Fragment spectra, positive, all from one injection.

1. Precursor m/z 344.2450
85.0272 / 9
86.0971 / 100 = C5H12N+
87.1012 / 11
105.0358 / 5
135.1209 / 5
163.0761 / 6 = C10H11O2+
163.1151 / 5
185.1635 / 5
199.1813 / 64
227.1752 / 7
231.1709 / 7
256.1193 / 7
A weak lead: CAR 11:1;O, C18H33NO5, [M+H]+. A better scan would help confirm this. It comes off at 3.5 min.

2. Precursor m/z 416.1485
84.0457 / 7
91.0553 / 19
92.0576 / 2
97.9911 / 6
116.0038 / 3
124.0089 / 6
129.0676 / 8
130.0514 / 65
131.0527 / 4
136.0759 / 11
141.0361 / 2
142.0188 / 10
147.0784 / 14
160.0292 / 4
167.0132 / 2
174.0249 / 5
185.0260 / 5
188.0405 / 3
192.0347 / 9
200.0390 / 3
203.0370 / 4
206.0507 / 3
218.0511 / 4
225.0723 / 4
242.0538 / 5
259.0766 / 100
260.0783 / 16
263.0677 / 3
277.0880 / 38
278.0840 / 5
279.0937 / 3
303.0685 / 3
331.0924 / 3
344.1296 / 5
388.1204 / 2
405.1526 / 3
By mass alone: 130.0514 C5H8NO3+, 91.0553 C7H7+, 84.0457 C4H6NO+. Often a marker: 91.0553 (benzyl or tropylium); isomers are possible. It comes off at 2.0 min.

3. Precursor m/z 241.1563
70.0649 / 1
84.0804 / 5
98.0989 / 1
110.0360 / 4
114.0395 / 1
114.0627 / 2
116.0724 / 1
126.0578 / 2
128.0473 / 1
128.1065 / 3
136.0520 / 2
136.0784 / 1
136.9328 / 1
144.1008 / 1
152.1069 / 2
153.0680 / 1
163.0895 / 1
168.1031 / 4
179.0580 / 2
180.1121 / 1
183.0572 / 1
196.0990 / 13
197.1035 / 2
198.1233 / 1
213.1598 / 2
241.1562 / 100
Tentative composition C12H21N2O3+. A better scan would help confirm this. It comes off at 0.4 min.

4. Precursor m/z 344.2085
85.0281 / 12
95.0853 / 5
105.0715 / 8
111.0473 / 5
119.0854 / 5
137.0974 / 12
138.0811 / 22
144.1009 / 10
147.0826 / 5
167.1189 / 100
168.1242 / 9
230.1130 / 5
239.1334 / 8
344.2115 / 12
The ion is C17H30NO6+. A better scan would help confirm this. Some main peaks are unassigned, so the spectrum may be mixed. It comes off at 3.3 min.

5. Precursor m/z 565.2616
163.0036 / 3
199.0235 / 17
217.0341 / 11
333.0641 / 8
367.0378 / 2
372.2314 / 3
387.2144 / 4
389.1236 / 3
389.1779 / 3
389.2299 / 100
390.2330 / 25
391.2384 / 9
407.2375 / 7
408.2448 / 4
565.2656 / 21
Tentative composition C27H42NaO11+. A better scan would help confirm this. It comes off at 3.9 min.

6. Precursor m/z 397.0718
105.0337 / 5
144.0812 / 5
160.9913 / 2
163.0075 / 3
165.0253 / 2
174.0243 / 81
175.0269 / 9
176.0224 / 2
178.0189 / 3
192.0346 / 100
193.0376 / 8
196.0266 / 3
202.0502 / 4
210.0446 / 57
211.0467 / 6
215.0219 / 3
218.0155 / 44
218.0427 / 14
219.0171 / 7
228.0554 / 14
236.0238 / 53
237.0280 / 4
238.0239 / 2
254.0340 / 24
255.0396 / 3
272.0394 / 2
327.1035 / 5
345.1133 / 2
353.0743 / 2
By mass alone: 144.0812 C10H10N+. Candidate ion formulas, none certain: C16H17N2O8S+ (97% of fragment height). It comes off at 1.6 min.

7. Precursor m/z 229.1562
70.0655 / 15 = C4H8N+
96.0817 / 5 = C6H10N+
98.0614 / 2
100.0766 / 3
114.0558 / 10 = C5H8NO2+
114.0927 / 5 = C6H12NO+
116.0719 / 4
124.0771 / 6 = C7H10NO+
126.0921 / 2
142.0874 / 100 = C7H12NO2+
143.0903 / 6
170.0826 / 5 = C8H12NO3+
229.1560 / 99 = C11H21N2O3+ (precursor)
[M]+ of C11H21N2O3; best candidate, uncertain: Tmap, CC(C(=O)N1CCCC1C(=O)[O-])[N+](C)(C)C. It comes off at 0.4 min.
Structure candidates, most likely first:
- Tmap, CC(C(=O)N1CCCC1C(=O)[O-])[N+](C)(C)C as [M]+, p=0.69
- C[N+](C)(C)CCC(=O)N1CCCC1C(=O)O as [M]+ (in silico), p=0.03
- something else, p=0.28

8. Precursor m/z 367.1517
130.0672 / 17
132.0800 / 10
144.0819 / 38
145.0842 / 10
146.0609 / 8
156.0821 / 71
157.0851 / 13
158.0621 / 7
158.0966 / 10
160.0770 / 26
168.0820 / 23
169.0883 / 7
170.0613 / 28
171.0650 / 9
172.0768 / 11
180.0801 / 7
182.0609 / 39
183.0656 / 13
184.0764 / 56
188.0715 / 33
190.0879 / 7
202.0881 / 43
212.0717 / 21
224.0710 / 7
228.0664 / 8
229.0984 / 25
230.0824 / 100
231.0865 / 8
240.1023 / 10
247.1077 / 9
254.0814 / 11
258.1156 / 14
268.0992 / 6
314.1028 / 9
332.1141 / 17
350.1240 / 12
Precursor loses H2O + NH3 to 332.1141. By mass alone: 156.0821 C11H10N+, 144.0819 C10H10N+, 130.0672 C9H8N+. Often a marker: 130.0672 (indole methylene); isomers are possible. It comes off at 0.4 min.

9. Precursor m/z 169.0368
67.0158 / 7
68.0252 / 3
69.0076 / 5
70.0401 / 7
85.0594 / 60
86.0627 / 4
96.0197 / 41 = C3H2N3O+
98.0367 / 14 = C3H4N3O+
122.0623 / 5
124.0169 / 8
124.0402 / 3
125.0545 / 5
126.0301 / 50 = C4H4N3O2+
141.0421 / 76 = C4H5N4O2+
142.0437 / 6
150.0472 / 4
151.0267 / 6 = C5H3N4O2+
152.0103 / 100
167.0804 / 3
169.0369 / 62 = C5H5N4O3+ (precursor)
Likely Uric acid, O=c1[nH]c(=O)c2[nH]c(O)nc2[nH]1 (C5H4N4O3, [M+H]+). It comes off at 0.3 min.
Structure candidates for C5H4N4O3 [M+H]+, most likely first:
- Uric acid, O=c1[nH]c(=O)c2[nH]c(O)nc2[nH]1, p=0.83
- 2,4-dihydro-1H-pyrazolo[4,3-d]pyrimidine-3,5,7-trione, O=c1[nH]c(=O)c2[nH][nH]c(=O)c2[nH]1, p=0.04
- something else, p=0.13

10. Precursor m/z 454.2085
86.0979 / 16 = C5H12N+
130.0672 / 5 = C9H8N+
149.0621 / 6
168.1385 / 6
185.1354 / 5
203.1470 / 6
275.1257 / 21
276.1275 / 10
276.1560 / 12
277.1046 / 28
277.1399 / 9
278.1765 / 100 = C16H24NO3+
279.1783 / 31
281.1729 / 10
373.1040 / 7
414.3023 / 8
C22H32NO9+; most likely C22H31NO9 as [M+H]+. No structure assigned. A better scan would help confirm this. It comes off at 3.9 min.
Structure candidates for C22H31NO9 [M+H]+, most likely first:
- O=C(O)C1OC(Oc2cc(CCCCC(=O)N3CCCCC3)ccc2O)C(O)C(O)C1O (in silico), p=0.06
- O=C(O)C1OC(Oc2ccc(CCCCC(=O)N3CCCCC3)cc2O)C(O)C(O)C1O (in silico), p=0.05
- something else, p=0.89

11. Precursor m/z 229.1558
70.0651 / 23 = C4H8N+
84.0453 / 2
86.0619 / 2
96.0440 / 4
96.0828 / 4
114.0668 / 26
115.0633 / 2
116.0723 / 4
124.0766 / 6 = C7H10NO+
125.0709 / 2
126.0323 / 2
132.0672 / 4
141.0409 / 4
142.0877 / 100 = C7H12NO2+
143.0897 / 6
169.0379 / 11
170.0843 / 2
171.0736 / 2
229.1558 / 71 = C11H21N2O3+ (precursor)
[M]+ of C11H21N2O3; best candidate, uncertain: Tmap, CC(C(=O)N1CCCC1C(=O)[O-])[N+](C)(C)C. It comes off at 0.3 min.
Structure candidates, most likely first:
- Tmap, CC(C(=O)N1CCCC1C(=O)[O-])[N+](C)(C)C as [M]+, p=0.62
- C[N+](C)(C)CCC(=O)N1CCCC1C(=O)O as [M]+ (in silico), p=0.03
- something else, p=0.35

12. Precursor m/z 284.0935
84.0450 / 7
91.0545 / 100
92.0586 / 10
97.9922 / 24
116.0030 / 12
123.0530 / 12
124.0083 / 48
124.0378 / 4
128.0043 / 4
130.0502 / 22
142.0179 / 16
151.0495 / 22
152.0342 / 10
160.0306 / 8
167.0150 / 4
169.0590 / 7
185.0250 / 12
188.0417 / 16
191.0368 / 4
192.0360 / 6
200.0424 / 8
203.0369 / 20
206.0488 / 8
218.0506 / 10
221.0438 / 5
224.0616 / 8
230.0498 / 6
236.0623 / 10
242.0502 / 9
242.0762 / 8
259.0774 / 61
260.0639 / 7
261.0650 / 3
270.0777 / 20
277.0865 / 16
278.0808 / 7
By mass alone: 91.0545 C7H7+, 84.0450 C4H6NO+. Often a marker: 91.0545 (benzyl or tropylium); isomers are possible. It comes off at 2.0 min.

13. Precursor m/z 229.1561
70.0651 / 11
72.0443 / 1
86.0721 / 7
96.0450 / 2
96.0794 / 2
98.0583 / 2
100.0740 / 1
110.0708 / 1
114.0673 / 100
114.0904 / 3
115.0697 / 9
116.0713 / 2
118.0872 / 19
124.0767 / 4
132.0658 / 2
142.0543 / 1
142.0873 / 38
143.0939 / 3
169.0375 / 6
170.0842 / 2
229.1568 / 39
Tentative composition C11H21N2O3+. A better scan would help confirm this. It comes off at 0.3 min.

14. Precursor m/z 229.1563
70.0655 / 17 = C4H8N+
84.0807 / 2
96.0809 / 5 = C6H10N+
98.0608 / 2
100.0763 / 9 = C5H10NO+
114.0559 / 9 = C5H8NO2+
114.0924 / 7 = C6H12NO+
116.0721 / 3
124.0768 / 5 = C7H10NO+
126.0924 / 2
142.0875 / 100 = C7H12NO2+
143.0904 / 6
169.1349 / 2
170.0813 / 3
229.1560 / 85 = C11H21N2O3+ (precursor)
[M]+ of C11H21N2O3; best candidate, uncertain: Tmap, CC(C(=O)N1CCCC1C(=O)[O-])[N+](C)(C)C. It comes off at 0.3 min.
Structure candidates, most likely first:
- Tmap, CC(C(=O)N1CCCC1C(=O)[O-])[N+](C)(C)C as [M]+, p=0.68
- C[N+](C)(C)CCC(=O)N1CCCC1C(=O)O as [M]+ (in silico), p=0.03
- something else, p=0.29

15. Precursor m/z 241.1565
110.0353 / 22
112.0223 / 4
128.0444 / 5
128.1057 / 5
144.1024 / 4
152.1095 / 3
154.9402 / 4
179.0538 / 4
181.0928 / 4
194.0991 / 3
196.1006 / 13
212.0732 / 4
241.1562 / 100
Tentative composition C12H21N2O3+. A better scan would help confirm this. It comes off at 0.4 min.

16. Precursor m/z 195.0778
65.0409 / 5
92.0500 / 47 = C6H6N+ (piece *c1ccc(N)cc1)
107.0516 / 4
120.0448 / 100 = C7H6NO+ (piece *C(=O)c1ccc(N)cc1)
121.0309 / 18
122.0310 / 4
135.0443 / 14 = C8H7O2+
Likely 4-Aminohippuric acid, Nc1ccc(C(=O)NCC(=O)O)cc1 (C9H10N2O3, [M+H]+). Likely class: Benzene and substituted derivatives. It comes off at 0.8 min.
Structure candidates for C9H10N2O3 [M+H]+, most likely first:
- 4-Aminohippuric acid, Nc1ccc(C(=O)NCC(=O)O)cc1, p=0.82
- something else, p=0.18

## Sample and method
Organism: Homo sapiens
Instrument: maXis
Preparation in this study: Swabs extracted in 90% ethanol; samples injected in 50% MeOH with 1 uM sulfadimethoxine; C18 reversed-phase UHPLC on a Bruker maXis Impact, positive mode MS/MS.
Treatment: before probiotic supplement
Clinical group: pregnant
Material: urine
Method: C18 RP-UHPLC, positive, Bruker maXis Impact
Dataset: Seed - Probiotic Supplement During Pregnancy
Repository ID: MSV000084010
